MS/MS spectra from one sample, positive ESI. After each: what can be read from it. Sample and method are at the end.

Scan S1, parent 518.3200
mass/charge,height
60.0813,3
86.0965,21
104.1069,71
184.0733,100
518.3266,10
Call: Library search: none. Formula: undetermined. Elutes at 298 s.

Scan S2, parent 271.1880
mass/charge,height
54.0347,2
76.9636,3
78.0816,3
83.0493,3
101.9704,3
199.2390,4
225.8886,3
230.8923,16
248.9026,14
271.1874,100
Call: Likely inorganic or metal-containing ion. This scan alone may not settle the call. (p = 0.78). Elutes at 279 s.

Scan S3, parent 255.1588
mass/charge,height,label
57.0703,9,C4H9+
109.1017,17,C8H13+
137.0964,5,C9H13O+
139.0758,12,C8H11O2+
149.1330,6,C11H17+
151.1484,14,C11H19+
195.1379,100,C12H19O2+
231.8963,3,
232.9293,3,
255.1582,4,C14H23O4+ (precursor)
Call: C14H23O4+; most likely C14H22O4 as [M+H]+. No structure assigned. (p = 0.89). Elutes at 287 s.

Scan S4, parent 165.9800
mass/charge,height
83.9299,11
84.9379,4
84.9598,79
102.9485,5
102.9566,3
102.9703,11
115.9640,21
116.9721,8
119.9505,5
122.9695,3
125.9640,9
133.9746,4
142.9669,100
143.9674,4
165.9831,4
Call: Likely inorganic or metal-containing ion. (p = 0.80). Elutes at 284 s.

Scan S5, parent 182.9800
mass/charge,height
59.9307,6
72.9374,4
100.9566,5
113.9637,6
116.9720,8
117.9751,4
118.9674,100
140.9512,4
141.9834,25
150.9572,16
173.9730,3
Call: Likely inorganic or metal-containing ion. (p = 0.80). Elutes at 280 s.

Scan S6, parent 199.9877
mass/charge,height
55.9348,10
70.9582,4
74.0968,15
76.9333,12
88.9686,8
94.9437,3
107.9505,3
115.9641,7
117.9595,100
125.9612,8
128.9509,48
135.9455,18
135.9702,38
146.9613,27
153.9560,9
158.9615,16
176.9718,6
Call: Likely inorganic or metal-containing ion. (p = 0.80). Elutes at 285 s.

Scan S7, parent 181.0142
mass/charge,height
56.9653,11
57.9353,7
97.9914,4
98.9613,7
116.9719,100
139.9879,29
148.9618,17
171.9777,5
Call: Likely inorganic or metal-containing ion. (p = 0.80). Elutes at 299 s.

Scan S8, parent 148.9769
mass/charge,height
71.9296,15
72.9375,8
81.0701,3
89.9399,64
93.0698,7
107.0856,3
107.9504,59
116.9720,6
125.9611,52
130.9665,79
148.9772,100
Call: Likely inorganic or metal-containing ion. (p = 0.80). Elutes at 265 s.

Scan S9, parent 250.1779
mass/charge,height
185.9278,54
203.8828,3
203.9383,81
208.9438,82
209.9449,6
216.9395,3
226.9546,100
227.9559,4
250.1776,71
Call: Likely inorganic or metal-containing ion. (p = 0.80). Elutes at 281 s.

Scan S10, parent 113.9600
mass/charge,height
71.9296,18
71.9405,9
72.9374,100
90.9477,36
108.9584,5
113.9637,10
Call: Likely inorganic or metal-containing ion. (p = 0.80). Elutes at 272 s.

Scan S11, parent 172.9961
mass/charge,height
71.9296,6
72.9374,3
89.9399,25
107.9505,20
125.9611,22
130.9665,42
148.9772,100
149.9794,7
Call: Likely inorganic or metal-containing ion. (p = 0.80). Elutes at 265 s.

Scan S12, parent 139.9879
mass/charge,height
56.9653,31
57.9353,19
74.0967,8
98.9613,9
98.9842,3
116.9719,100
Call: Likely inorganic or metal-containing ion. (p = 0.80). Elutes at 270 s.

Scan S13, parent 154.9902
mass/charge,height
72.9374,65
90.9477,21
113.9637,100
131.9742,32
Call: Likely inorganic or metal-containing ion. (p = 0.80). Elutes at 288 s.

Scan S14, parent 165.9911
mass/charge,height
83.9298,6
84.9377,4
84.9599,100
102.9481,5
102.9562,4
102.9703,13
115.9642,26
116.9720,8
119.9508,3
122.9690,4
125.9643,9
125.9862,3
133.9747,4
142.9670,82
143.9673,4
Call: Likely inorganic or metal-containing ion. (p = 0.80). Elutes at 265 s.

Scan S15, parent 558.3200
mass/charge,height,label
65.9314,4,
86.0964,23,C5H12N+
104.1070,100,C5H14NO+
120.9514,4,
146.9818,27,
244.0373,4,C9H11NO5P+
375.2499,9,
438.0887,5,
480.9207,5,
499.2437,29,
Call: A weak lead: LPC 20:5;O, C28H48NO8P, [M+H]+. This scan alone may not settle the call. (p = 0.55). Elutes at 298 s.

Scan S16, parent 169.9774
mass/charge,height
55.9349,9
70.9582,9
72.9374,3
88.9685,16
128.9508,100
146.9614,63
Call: Likely inorganic or metal-containing ion. (p = 0.80). Elutes at 281 s.

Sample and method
Species: Mus musculus
Instrument: Q Exactive
This injection: method: C18 reverse phase, positive ESI, Q Exactive; extract: methanol-water (1:1); sex: female; material: uterus
Dataset: ABX 3D Mouse Plates 17-21
